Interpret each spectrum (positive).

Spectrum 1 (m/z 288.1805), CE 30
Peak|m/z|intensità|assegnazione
1|106.0857|100|C4H12NO2+
2|88.0753|54|C4H10NO+
3|227.2007|28|
4|83.8142|25|
5|82.2087|23|
6|230.5138|23|
7|123.4361|22|
8|74.5572|21|
Result: The ion is C14H26NO5+. This scan alone may not settle the call. The spectrum may be mixed. RT = 11.6 min

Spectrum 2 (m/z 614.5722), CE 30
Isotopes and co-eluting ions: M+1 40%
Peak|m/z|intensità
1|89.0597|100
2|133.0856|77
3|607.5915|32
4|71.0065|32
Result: Tentative composition C37H76NO5+. This scan alone may not settle the call. RT = 11.6 min

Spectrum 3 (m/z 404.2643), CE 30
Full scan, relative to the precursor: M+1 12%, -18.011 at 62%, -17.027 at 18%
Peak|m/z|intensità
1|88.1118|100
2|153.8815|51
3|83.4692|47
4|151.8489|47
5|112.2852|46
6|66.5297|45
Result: Tentative composition C20H38NO7+. This ion alone may not settle the call. Much of the strong signal is not assigned to this ion. RT = 11.6 min

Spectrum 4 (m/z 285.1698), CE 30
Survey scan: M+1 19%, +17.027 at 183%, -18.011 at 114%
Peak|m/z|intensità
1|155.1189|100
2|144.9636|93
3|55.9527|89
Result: Tentative composition C15H25O5+. This ion alone may not settle the call. Much of the strong signal is not assigned to this ion. RT = 11.6 min

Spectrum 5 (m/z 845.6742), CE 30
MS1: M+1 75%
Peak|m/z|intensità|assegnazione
1|184.0729|100|C5H15NO4P+
2|146.9821|93|
3|662.5248|78|
4|786.5071|35|
5|562.2219|20|
6|496.8461|19|
Result: Tentatively the lipid PE 42:2 (C47H90NO8P, [M+NH4]+). This scan alone may not settle the call. RT = 11.6 min

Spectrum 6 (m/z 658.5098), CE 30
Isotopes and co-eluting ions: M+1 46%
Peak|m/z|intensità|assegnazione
1|133.0862|100|C6H13O3+
2|89.0597|79|C4H9O2+
3|170.4246|33|
4|77.6892|27|
5|71.2606|26|
Result: Tentative composition C33H72NO11+. RT = 11.6 min.
Structure candidates for C33H68O11 [M+NH4]+, most likely first: 10% C13-Alcohol-10-ethoxylate, CCCCCCCCCCCCCOCCOCCOCCOCCOCCOCCOCCOCCOCCOCCO; 90% something else

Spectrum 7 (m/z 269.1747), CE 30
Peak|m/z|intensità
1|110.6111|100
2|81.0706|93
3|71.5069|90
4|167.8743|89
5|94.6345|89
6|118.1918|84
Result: Tentative composition C15H25O4+. This ion alone may not settle the call. Much of the strong signal is not assigned to this ion. The spectrum may be mixed. RT = 11.6 min

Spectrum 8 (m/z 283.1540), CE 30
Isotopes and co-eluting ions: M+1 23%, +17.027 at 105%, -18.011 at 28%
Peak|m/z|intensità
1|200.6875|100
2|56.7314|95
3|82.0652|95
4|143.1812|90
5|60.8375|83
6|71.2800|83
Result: Tentative composition C15H23O5+. This ion alone may not settle the call. Much of the strong signal is not assigned to this ion. RT = 11.6 min

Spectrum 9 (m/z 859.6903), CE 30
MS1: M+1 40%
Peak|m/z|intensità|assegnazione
1|184.0733|100|C5H15NO4P+
2|159.9419|12|
3|223.9937|11|
4|720.5909|10|
Result: Likely formula C48H92NO8P ([M+NH4]+, ion C48H96N2O8P+). RT = 11.6 min

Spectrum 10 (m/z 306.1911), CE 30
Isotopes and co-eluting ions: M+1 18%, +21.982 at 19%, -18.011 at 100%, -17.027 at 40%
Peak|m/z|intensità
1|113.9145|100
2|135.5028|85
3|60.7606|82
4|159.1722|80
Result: Tentative composition C14H28NO6+. This scan alone may not settle the call. Much of the strong signal is not assigned to this ion. RT = 11.6 min

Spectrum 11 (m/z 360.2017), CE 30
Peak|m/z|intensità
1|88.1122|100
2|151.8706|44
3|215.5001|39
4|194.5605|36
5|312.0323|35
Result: Tentative composition C17H30NO7+. This ion alone may not settle the call. Much of the strong signal is not assigned to this ion. The spectrum may be mixed. RT = 11.6 min

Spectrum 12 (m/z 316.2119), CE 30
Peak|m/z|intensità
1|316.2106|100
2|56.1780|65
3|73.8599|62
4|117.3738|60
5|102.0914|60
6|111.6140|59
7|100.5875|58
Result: Tentative composition C16H30NO5+. This scan alone may not settle the call. Much of the strong signal is not assigned to this ion. The spectrum may be mixed. RT = 11.6 min

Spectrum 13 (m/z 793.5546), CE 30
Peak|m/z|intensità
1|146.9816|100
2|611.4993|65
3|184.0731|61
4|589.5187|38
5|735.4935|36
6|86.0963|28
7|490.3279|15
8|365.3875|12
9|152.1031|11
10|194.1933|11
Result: Tentative composition C45H79NO8P+. What was isolated is the M+1 isotope of that ion. The spectrum may be mixed. RT = 11.6 min

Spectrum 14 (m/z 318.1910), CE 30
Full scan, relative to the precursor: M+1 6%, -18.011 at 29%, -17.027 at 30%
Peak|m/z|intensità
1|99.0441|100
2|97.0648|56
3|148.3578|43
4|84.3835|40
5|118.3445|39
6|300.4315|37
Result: The ion is C15H28NO6+. Much of the strong signal is not assigned to this ion. RT = 11.6 min

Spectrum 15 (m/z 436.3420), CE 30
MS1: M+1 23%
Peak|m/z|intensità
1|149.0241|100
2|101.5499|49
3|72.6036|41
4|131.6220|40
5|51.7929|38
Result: Tentative composition C26H46NO4+. This scan alone may not settle the call. Much of the strong signal is not assigned to this ion. RT = 11.6 min

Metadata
MS platform: Thermo Orbitrap ID-X Tribrid
Sample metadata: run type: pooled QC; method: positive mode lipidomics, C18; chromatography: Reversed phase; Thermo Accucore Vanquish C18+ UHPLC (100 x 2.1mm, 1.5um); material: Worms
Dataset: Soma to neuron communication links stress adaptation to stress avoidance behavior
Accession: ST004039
